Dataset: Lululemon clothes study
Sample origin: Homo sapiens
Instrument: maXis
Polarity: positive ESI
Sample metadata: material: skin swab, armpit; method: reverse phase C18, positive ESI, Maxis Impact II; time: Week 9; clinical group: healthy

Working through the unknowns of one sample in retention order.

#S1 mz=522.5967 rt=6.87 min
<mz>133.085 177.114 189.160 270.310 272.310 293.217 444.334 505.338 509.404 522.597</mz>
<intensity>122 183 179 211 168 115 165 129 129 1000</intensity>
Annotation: Tentative composition C36H76N+. Much of the strong signal is not assigned to this ion.

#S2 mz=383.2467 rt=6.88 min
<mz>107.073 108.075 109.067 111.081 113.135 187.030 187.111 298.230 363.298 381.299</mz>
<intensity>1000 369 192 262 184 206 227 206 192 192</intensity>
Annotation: Ion formula C18H39O6S+; adduct and structure open. This scan alone may not settle the call. Much of the strong signal is not assigned to this ion.

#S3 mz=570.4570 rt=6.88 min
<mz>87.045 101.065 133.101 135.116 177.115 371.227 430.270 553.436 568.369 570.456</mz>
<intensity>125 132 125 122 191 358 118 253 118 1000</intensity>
<annotation>"C4H7O2+" "" "C10H13+" "C10H15+" "" "C16H35O9+" "" "C29H61O9+ (loss of NH3)" "" "precursor"</annotation>
Annotation: Ion formula C29H64NO9+; adduct and structure open. This scan alone may not settle the call. Confidence 0.95.

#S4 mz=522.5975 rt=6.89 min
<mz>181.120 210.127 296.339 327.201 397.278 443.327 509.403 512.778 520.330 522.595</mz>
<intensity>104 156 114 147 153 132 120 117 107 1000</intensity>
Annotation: Tentative composition C36H76N+.

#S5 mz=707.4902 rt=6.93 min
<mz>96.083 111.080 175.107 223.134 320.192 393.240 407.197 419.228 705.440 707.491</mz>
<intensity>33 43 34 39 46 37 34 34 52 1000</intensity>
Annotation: Tentative composition C35H72NaO12+. Another ion of the same compound would help confirm this.

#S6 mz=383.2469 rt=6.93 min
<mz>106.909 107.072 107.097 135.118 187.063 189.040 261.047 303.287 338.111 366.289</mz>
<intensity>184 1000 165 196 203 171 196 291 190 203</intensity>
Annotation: Ion formula C18H39O6S+; adduct and structure open. This scan alone may not settle the call. Much of the strong signal is not assigned to this ion.

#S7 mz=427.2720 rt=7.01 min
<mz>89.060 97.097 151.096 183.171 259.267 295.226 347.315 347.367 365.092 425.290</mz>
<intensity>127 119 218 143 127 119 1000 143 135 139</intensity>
<annotation>"C4H9O2+" "" "C6H15O4+" "" "" "C18H31O3+" "C20H43O4+ (loss of SO3)" "" "" ""</annotation>
Annotation: [M+H]+ of C20H42O7S; probably 2-[2-(2-tetradecoxyethoxy)ethoxy]ethyl hydrogen sulfate, CCCCCCCCCCCCCCOCCOCCOCCOS(=O)(=O)O or a near isomer. Confidence 0.72.
Structure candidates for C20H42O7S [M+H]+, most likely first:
- 0.72 2-[2-(2-tetradecoxyethoxy)ethoxy]ethyl hydrogen sulfate, CCCCCCCCCCCCCCOCCOCCOCCOS(=O)(=O)O
- 0.28 other

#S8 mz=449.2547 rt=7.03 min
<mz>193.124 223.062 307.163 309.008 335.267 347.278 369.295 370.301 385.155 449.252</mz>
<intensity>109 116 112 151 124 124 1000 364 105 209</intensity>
<annotation>"" "" "" "" "" "C19H39O5+" "C20H42NaO4+ (loss of SO3)" "" "" "precursor"</annotation>
Annotation: Tentative composition C20H42NaO7S+. Confidence 0.57.
Structure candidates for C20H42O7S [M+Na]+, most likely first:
- 0.45 2-[2-(2-tetradecoxyethoxy)ethoxy]ethyl hydrogen sulfate, CCCCCCCCCCCCCCOCCOCCOCCOS(=O)(=O)O
- 0.55 other

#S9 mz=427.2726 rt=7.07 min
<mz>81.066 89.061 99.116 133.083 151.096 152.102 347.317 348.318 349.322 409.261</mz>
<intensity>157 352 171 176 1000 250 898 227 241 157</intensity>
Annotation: [M+H]+ of C20H42O7S; probably 2-[2-(2-tetradecoxyethoxy)ethoxy]ethyl hydrogen sulfate, CCCCCCCCCCCCCCOCCOCCOCCOS(=O)(=O)O or a near isomer.

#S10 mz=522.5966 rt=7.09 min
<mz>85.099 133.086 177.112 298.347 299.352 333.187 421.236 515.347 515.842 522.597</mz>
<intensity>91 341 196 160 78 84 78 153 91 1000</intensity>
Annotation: Tentative composition C36H76N+.

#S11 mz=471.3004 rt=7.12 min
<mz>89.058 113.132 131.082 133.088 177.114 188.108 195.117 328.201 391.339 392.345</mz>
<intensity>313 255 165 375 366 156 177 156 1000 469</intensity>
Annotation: Ion formula C22H47O8S+; adduct and structure open. This scan alone may not settle the call.

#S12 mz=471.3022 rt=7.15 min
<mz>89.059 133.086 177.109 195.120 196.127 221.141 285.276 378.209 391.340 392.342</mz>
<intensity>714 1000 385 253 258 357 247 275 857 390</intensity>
<annotation>"C4H9O2+" "C6H13O3+" "" "C12H19S+" "" "C10H21O5+" "C18H37O2+" "" "C22H47O5+ (loss of SO3)" ""</annotation>
Annotation: Tentative composition C22H47O8S+. This scan alone may not settle the call. Confidence 0.54.
Structure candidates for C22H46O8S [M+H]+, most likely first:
- 0.30 CCCCCCCCCCCCCCOCCOCCOCCOCCOS(=O)(=O)O
- 0.70 other

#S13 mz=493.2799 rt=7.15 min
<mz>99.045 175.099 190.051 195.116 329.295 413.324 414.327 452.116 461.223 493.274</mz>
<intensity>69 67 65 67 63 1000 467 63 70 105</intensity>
<annotation>"C5H7O2+" "" "" "" "" "C22H46NaO5+ (loss of SO3)" "" "" "" ""</annotation>
Annotation: [M+Na]+ of C22H46O8S; a weak lead is CCCCCCCCCCCCCCOCCOCCOCCOCCOS(=O)(=O)O or something close to it. Another ion of the same compound would help confirm this. Confidence 0.54.

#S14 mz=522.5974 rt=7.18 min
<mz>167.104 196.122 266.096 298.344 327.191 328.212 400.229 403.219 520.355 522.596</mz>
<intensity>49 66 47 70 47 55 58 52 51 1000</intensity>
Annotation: Tentative composition C36H76N+. This scan alone may not settle the call.

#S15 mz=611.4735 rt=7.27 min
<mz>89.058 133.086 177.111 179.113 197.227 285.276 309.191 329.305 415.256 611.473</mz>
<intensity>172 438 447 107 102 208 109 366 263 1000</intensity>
<annotation>"C4H9O2+" "C6H13O3+" "C8H17O4+" "" "C14H29+" "C18H37O2+" "C14H29O7+" "C20H41O3+" "C18H39O10+" "precursor"</annotation>
Annotation: [M+H]+ of C32H66O10; a weak lead is CCCCCCCCCCCCCCOCCOCCOCCOCCOCCOCCOCCOCCOCCO or something close to it. Class: Organooxygen compounds. Confidence 0.67.
Structure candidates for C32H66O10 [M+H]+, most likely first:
- 0.67 CCCCCCCCCCCCCCOCCOCCOCCOCCOCCOCCOCCOCCOCCO
- 0.33 other

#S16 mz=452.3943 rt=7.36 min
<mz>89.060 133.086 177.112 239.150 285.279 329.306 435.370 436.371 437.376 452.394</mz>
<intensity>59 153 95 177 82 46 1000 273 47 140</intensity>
<annotation>"" "" "" "C10H23O6+" "" "" "C24H51O6+ (loss of NH3)" "" "" "precursor"</annotation>
Annotation: [M+NH4]+ of C24H50O6; a weak lead is CCCCCCCCCCCCCCOCCOCCOCCOCCOCCO or something close to it. Confidence 0.51.
Structure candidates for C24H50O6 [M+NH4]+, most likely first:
- 0.51 CCCCCCCCCCCCCCOCCOCCOCCOCCOCCO
- 0.49 other

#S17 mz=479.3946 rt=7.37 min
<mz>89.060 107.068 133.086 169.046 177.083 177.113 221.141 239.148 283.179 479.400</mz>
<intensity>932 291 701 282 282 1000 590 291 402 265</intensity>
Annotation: Tentative composition C26H55O7+.

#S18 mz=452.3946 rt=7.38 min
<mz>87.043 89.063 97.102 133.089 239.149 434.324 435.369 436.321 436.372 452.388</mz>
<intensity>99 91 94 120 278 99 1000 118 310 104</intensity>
<annotation>"C4H7O2+" "" "C7H13+" "" "C10H23O6+" "" "C24H51O6+ (loss of NH3)" "" "" ""</annotation>
Annotation: Likely formula C24H50O6 ([M+NH4]+, ion C24H54NO6+). Class: Organooxygen compounds. This scan alone may not settle the call. Confidence 0.93.
Structure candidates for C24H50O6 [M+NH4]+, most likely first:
- 0.47 CCCCCCCCCCCCCCOCCOCCOCCOCCOCCO
- 0.53 other

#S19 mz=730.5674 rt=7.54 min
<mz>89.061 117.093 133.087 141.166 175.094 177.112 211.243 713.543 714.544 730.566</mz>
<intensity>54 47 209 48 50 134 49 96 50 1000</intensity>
<annotation>"C4H9O2+" "" "C6H13O3+" "C10H21+" "" "C8H17O4+" "C15H31+" "C37H77O12+ (loss of NH3)" "C36H76NO12+ (loss of CH4)" "precursor"</annotation>
Annotation: Tentative composition C37H80NO12+. Confidence 0.74.

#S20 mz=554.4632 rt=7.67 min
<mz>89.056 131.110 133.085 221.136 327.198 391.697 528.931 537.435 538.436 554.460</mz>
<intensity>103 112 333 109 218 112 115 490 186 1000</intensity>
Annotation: Ion formula C29H64NO8+; adduct and structure open. This scan alone may not settle the call.

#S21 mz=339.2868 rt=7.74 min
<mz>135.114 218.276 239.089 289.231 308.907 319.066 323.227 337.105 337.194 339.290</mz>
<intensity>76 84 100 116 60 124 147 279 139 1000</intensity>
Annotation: Ion formula C19H40NaO3+; adduct and structure open. Another ion of the same compound would help confirm this.

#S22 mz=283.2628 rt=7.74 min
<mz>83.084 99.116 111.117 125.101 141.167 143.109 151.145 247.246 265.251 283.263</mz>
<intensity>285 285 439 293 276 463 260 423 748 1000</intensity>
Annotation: Ion formula C18H35O2+; adduct and structure open. Much of the strong signal is not assigned to this ion.

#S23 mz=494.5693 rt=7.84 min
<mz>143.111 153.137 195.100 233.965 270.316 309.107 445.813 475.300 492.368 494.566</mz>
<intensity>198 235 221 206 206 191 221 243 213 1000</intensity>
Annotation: Tentative composition C34H72N+. This scan alone may not settle the call. Much of the strong signal is not assigned to this ion.

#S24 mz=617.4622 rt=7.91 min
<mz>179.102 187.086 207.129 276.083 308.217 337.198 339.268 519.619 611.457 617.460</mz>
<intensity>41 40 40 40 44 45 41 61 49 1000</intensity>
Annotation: Tentative composition C32H66NaO9+. Another ion of the same compound would help confirm this.

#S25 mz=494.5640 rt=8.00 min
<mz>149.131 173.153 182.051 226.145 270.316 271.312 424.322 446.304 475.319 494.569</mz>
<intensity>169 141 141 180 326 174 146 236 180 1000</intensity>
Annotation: Tentative composition C34H72N+. This scan alone may not settle the call.

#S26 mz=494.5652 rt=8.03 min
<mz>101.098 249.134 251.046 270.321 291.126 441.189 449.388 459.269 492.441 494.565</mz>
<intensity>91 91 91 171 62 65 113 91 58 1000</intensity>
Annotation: Tentative composition C34H72N+. This scan alone may not settle the call.

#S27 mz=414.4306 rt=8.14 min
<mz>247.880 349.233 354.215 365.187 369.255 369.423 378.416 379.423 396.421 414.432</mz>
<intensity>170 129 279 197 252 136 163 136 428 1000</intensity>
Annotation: Tentative composition C26H56NO2+. This scan alone may not settle the call.

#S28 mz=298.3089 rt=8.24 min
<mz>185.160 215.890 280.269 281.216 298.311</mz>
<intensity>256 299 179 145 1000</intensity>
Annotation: Ion formula C19H40NO+; adduct and structure open. This scan alone may not settle the call.

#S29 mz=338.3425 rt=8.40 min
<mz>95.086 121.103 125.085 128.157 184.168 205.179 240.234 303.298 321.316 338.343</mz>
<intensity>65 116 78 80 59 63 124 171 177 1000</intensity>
<annotation>"C7H11+" "C9H13+" "" "" "C11H22NO+" "" "C15H30NO+ (loss of C7H14)" "" "C22H41O+ (loss of NH3)" "precursor"</annotation>
Annotation: Tentative composition C22H44NO+. Confidence 0.66.

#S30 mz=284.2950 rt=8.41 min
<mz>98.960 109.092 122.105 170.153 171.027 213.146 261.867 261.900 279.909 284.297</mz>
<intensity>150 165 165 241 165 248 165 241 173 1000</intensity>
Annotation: Tentative composition C18H38NO+.

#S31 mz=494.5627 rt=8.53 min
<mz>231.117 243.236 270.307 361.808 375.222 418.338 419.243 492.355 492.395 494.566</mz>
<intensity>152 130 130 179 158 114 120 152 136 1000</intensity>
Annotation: Tentative composition C34H72N+. This scan alone may not settle the call.

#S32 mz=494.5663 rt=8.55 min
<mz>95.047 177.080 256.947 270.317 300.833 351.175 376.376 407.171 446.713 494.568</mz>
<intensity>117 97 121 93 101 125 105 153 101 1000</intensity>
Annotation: Tentative composition C34H72N+. This scan alone may not settle the call.

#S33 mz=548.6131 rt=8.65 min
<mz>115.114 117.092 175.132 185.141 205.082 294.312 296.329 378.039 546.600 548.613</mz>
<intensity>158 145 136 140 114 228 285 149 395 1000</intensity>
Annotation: Tentative composition C38H78N+.

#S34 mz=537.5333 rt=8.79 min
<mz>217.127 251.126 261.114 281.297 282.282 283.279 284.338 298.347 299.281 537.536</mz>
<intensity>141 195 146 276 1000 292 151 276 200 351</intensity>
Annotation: Ion formula C34H69N2O2+; adduct and structure open. This scan alone may not settle the call.
